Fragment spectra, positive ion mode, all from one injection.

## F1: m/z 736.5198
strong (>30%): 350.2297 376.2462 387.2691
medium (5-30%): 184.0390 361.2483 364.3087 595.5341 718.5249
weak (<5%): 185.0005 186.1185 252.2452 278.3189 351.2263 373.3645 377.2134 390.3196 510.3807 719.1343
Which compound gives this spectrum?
Likely formula C42H74NO7P ([M+H]+, ion C42H75NO7P+). Likely class: Glycerophospholipids. A better scan would help confirm this. (p = 0.89). RT = 53.8 min.
Peak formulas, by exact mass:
376.2462 C22H34NO4+
373.3645 C23H49O3+
361.2483 C19H38O4P+
350.2297 C20H32NO4+
184.0390 C11H6NO2+

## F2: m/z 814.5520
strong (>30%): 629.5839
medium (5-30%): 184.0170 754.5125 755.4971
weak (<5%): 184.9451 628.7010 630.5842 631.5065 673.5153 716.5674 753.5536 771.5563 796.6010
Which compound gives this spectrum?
Best ion formula, uncertain: C44H81NO10P+. Likely class: Glycerophospholipids. (p = 0.73). RT = 53.6 min.
Peak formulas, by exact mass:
629.5839 C42H77O3+

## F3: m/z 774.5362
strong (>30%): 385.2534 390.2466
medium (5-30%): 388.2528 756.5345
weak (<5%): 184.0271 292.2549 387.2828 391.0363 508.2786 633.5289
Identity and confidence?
The ion is C45H77NO7P+. A better scan would help confirm this. RT = 54.5 min

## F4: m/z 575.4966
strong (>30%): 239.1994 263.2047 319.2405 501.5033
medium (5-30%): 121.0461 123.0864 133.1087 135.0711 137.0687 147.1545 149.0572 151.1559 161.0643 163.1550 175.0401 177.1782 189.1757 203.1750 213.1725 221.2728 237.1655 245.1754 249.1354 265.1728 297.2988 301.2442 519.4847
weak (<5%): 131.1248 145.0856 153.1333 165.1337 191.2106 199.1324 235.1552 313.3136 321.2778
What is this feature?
The ion is C37H67O4+. A better scan would help confirm this. RT = 53.3 min

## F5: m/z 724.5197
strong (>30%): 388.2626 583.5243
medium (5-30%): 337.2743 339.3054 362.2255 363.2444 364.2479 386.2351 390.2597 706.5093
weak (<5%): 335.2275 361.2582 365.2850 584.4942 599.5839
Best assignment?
Best ion formula, uncertain: C41H75NO7P+. A better scan would help confirm this. RT = 53.7 min

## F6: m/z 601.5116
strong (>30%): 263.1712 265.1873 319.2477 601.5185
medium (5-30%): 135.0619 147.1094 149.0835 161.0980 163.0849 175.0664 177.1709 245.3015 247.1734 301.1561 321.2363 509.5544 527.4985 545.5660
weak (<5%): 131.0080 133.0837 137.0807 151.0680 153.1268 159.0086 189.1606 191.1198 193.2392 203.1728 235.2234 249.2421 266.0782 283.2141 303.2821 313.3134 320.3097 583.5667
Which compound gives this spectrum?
The ion is C39H69O4+. A better scan would help confirm this. Some main peaks are unassigned, so the spectrum may be mixed. RT = 53.9 min

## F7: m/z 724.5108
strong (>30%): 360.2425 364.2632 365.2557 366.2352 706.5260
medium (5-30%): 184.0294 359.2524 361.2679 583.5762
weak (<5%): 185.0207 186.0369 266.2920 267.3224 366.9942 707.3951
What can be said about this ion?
Best ion formula, uncertain: C41H73NO7P+. The selected precursor is its M+2 isotope peak. RT = 52.7 min

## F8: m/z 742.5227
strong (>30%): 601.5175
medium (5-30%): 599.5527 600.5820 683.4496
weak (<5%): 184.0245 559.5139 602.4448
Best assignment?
Probably PE 36:4, C41H74NO8P, as [M+H]+. The selected precursor is its M+2 isotope peak. (p = 0.72). RT = 53.0 min

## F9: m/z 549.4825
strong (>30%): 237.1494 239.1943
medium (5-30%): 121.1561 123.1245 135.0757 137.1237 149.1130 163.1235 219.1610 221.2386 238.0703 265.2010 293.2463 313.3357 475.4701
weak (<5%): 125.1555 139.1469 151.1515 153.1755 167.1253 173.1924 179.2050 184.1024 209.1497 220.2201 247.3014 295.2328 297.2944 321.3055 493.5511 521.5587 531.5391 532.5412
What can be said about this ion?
The ion is C35H65O4+. A better scan would help confirm this. RT = 52.5 min

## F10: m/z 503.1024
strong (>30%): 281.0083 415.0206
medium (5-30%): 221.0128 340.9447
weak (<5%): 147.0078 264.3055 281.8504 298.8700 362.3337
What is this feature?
Reads as siloxane background ion. A better scan would help confirm this. (p = 0.93). RT = 54.5 min

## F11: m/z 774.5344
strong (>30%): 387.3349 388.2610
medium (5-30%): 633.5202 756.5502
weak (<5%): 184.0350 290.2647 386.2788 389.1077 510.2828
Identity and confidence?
Likely formula C45H76NO7P ([M+H]+, ion C45H77NO7P+). Likely class: Glycerophospholipids. A better scan would help confirm this. (p = 0.88). RT = 53.3 min.
Peak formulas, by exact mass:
633.5202 C43H69O3+
388.2610 C27H34NO+

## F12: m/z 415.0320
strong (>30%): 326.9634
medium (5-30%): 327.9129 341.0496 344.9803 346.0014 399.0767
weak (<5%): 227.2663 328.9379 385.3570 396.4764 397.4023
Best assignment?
Reads as inorganic or metal-containing ion. A better scan would help confirm this. (p = 0.78). RT = 54.5 min

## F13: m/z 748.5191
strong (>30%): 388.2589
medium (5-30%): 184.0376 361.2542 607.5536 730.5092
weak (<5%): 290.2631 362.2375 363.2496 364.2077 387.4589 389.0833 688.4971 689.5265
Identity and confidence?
Best ion formula, uncertain: C43H75NO7P+. Likely class: Glycerophospholipids. A better scan would help confirm this. (p = 0.90). RT = 52.7 min.
Peak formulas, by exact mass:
730.5092 C43H73NO6P+ (loss of H2O)
388.2589 C20H39NO4P+
184.0376 C11H6NO2+

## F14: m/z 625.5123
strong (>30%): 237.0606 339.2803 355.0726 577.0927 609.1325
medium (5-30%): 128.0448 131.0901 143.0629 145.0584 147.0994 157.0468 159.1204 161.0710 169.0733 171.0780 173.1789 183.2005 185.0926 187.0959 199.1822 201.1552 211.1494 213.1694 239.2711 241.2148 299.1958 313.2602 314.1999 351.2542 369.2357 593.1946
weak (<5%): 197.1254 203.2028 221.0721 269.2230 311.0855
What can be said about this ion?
The ion is C41H69O4+. A better scan would help confirm this. Some main peaks are unassigned, so the spectrum may be mixed. RT = 53.4 min

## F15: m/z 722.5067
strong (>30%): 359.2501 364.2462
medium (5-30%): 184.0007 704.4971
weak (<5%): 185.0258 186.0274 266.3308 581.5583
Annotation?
The ion is C41H73NO7P+. Likely class: Glycerophospholipids. A better scan would help confirm this. (p = 0.92). RT = 52.8 min.
Peak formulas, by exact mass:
704.4971 C41H71NO6P+ (loss of H2O)
364.2462 C21H34NO4+

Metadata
Source: Mus musculus
Preparation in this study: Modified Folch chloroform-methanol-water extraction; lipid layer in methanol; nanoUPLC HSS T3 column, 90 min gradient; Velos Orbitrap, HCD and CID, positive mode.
Sample metadata: method: LC-MS/MS lipidomics, HSS T3 column, Velos Orbitrap, positive mode; material: lung; strain: C57BL/6J
Project: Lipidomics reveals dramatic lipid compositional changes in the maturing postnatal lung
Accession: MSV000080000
